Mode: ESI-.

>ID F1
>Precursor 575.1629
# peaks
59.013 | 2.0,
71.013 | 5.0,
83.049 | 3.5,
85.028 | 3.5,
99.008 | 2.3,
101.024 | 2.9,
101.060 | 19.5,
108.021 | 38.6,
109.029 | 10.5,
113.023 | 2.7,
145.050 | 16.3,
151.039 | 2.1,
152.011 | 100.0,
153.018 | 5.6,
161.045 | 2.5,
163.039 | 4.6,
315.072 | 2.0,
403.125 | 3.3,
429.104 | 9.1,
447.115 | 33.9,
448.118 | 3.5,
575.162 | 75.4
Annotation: Formula candidates: C25H27N4O12-, score 0.10. By mass alone: 108.021 C4H2N3O-. CE 27.5.

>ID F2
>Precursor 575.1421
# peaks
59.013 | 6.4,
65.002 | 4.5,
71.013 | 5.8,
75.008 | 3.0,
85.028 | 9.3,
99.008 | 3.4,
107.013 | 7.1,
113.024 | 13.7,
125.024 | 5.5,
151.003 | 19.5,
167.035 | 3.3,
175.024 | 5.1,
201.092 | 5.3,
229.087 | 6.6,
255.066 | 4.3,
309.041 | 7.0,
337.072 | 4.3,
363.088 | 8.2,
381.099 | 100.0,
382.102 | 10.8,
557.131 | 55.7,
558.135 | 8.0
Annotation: Likely formula C27H28O14 ([M-H]-, ion C27H27O14-). (p = 0.85). CE 27.5.
Peak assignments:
557.131 = C27H25O13- loss of H2O
381.099 = C21H17O7-
363.088 = C21H15O6-
337.072 = C19H13O6-
309.041 = C17H9O6-
255.066 = C15H11O4-
229.087 = C14H13O3-
201.092 = C13H13O2-
175.024 = C6H7O6-
125.024 = C6H5O3-

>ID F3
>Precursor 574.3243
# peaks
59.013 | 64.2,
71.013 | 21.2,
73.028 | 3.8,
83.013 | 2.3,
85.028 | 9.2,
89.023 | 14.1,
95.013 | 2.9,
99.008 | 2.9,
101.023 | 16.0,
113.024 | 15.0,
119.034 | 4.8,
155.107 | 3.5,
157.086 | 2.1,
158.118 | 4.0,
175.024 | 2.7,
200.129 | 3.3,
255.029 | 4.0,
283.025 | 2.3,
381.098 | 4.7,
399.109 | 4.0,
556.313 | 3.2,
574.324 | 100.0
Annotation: Not annotated. CE 27.5.

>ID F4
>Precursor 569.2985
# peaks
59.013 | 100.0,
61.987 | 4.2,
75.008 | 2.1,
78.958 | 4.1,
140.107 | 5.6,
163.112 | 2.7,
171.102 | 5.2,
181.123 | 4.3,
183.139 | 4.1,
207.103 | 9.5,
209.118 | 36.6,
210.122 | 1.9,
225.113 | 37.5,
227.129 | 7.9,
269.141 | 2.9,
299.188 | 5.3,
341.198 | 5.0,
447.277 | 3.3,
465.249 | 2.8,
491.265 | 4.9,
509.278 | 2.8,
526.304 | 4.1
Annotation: Formula candidates: C30H41N4O7-, score 0.11. CE 27.5.

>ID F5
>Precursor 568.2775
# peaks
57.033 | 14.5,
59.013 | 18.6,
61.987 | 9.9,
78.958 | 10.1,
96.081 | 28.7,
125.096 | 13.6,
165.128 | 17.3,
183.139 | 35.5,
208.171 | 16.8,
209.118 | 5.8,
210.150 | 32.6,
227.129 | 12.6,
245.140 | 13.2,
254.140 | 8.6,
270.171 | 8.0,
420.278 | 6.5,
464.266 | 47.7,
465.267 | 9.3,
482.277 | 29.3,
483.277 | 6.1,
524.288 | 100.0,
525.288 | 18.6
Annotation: Precursor loses CO2 to 524.288, C3H2O3 to 482.277. CE 27.5.

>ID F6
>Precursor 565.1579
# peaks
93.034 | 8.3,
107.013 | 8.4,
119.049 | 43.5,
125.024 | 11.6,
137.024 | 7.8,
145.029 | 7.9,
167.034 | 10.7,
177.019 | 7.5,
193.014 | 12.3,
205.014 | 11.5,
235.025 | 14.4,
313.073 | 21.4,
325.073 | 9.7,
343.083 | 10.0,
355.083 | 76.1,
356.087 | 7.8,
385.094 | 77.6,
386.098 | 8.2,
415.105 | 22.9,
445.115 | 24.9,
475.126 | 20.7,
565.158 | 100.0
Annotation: [M-H]- of C26H30O14; a weak lead is O=C1CC(c2ccc(O)cc2)Oc2c1c(O)c(C1OC(CO)C(O)C(O)C1O)c(O)c2C1OCC(O)C(O)C1O or something close to it. Class: Flavonoids. (p = 0.50). CE 27.5.
Peak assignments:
565.158 = C26H29O14- precursor
475.126 = C23H23O11- loss of C3H6O3
445.115 = C22H21O10-
415.105 = C21H19O9-
385.094 = C20H17O8-
355.083 = C19H15O7-
343.083 = C18H15O7-
325.073 = C18H13O6-
313.073 = C17H13O6-
235.025 = C11H7O6-
193.014 = C9H5O5-
177.019 = C9H5O4-
145.029 = C9H5O2-
137.024 = C7H5O3-
125.024 = C6H5O3-
Possible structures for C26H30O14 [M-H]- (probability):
O=C1CC(c2ccc(O)cc2)Oc2c1c(O)c(C1OCC(O)C(O)C1O)c(O)c2C1OC(CO)C(O)C(O)C1O, p=8%
O=C1CC(c2ccc(O)cc2)Oc2c1c(O)c(C1OC(CO)C(O)C(O)C1O)c(O)c2C1OCC(O)C(O)C1O, p=8%
none of these, p=84%

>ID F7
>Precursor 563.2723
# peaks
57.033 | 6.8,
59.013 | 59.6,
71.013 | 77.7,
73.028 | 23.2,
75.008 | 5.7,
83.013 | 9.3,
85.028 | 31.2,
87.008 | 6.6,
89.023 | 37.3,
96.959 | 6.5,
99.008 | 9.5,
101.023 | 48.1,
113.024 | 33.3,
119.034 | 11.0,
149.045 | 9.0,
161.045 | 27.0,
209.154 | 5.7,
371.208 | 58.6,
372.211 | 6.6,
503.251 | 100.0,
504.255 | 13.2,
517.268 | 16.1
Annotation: Formula candidates: C27H39N4O9-, score 0.19. Precursor loses CH2O2 to 517.268, C2H4O2 to 503.251. CE 27.5.

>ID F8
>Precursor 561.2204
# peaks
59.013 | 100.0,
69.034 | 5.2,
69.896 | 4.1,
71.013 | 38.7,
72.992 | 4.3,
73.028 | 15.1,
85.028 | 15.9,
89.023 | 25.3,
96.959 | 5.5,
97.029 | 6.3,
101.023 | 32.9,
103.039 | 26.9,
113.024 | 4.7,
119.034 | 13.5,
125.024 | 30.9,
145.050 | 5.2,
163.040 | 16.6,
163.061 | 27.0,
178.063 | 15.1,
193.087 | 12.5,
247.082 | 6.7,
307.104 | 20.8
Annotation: Formula candidates: C26H33N4O10-, score 0.09. CE 27.5.

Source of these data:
Source given for the study: Causonis japonica
Acquired on: Q Exactive
Dataset: Reference metabolome of Causonis japonica, several tissues, redundant spectra removed
